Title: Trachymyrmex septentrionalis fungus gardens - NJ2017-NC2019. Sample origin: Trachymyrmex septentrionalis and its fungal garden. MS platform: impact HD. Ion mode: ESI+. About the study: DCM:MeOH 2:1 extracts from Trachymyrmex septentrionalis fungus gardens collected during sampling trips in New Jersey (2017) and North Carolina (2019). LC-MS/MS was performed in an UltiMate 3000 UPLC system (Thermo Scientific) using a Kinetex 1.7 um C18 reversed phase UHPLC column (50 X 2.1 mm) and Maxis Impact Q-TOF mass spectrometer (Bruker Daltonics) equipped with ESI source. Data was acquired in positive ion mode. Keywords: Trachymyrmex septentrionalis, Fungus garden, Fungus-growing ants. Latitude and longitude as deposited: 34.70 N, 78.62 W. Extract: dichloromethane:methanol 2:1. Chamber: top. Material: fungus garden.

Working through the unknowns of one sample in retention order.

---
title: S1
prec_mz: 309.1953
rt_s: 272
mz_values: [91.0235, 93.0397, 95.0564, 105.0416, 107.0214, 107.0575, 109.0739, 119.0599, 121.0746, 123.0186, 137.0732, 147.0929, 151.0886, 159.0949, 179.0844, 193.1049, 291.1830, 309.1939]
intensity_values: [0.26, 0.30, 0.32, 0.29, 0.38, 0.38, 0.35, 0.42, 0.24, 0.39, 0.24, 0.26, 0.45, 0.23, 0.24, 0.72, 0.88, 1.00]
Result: Losses from the precursor: H2O to 291.1830. By mass alone: 119.0599 C7H7N2+. No confident formula. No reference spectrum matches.

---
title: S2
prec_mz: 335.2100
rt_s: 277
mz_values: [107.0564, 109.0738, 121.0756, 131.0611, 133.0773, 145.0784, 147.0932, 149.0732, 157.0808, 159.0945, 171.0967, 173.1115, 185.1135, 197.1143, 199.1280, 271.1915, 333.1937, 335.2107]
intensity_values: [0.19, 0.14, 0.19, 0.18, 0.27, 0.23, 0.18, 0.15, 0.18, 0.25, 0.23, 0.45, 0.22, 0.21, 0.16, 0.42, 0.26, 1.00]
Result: By mass alone: 121.0756 C7H9N2+. No confident formula. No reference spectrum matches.

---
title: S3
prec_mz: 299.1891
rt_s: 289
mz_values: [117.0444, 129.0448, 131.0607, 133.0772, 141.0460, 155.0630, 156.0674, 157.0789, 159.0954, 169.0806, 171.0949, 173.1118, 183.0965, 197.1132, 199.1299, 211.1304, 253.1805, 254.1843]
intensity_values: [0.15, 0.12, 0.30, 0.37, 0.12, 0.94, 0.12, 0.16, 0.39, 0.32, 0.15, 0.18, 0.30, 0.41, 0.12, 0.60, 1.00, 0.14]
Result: No confident formula. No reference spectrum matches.

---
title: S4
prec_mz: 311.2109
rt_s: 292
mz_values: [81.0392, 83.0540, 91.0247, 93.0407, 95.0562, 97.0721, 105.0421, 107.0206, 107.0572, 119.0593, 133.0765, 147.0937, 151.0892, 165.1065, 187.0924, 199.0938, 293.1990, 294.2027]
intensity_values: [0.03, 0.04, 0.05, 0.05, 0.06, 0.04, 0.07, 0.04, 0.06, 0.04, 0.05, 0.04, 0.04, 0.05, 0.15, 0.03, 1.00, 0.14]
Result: Losses from the precursor: H2O to 293.1990. No confident formula. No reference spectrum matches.

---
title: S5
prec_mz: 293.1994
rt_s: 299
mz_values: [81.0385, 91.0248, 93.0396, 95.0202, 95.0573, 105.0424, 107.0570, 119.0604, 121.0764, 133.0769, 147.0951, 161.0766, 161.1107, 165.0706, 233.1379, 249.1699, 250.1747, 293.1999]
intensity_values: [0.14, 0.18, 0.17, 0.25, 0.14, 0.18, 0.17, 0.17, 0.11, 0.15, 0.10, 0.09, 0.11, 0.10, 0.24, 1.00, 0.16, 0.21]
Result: By mass alone: 121.0764 C7H9N2+, 119.0604 C7H7N2+. No confident formula. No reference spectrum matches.

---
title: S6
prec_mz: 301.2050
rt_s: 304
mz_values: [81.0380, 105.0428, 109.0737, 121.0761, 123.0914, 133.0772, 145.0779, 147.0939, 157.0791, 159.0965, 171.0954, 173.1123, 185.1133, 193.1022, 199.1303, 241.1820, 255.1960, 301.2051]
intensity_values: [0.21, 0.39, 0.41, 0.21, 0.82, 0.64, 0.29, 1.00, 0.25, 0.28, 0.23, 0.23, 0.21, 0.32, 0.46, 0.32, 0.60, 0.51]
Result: By mass alone: 123.0914 C7H11N2+. No confident formula. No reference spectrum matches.

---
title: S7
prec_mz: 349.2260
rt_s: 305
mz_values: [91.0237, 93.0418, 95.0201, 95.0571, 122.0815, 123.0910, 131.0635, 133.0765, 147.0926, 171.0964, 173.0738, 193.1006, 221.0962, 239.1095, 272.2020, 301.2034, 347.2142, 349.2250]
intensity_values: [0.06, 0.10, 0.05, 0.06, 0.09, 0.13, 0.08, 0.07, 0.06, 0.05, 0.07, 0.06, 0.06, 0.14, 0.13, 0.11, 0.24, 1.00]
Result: By mass alone: 122.0815 C4H12NO3+. No confident formula. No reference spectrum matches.

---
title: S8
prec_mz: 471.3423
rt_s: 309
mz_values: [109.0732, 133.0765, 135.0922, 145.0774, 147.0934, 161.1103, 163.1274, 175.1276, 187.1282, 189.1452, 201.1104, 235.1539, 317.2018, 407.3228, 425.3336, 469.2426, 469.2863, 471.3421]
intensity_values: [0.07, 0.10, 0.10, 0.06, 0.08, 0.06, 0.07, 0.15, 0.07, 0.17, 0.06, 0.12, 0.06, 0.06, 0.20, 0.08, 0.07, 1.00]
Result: By mass alone: 135.0922 C8H11N2+. No confident formula. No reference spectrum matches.
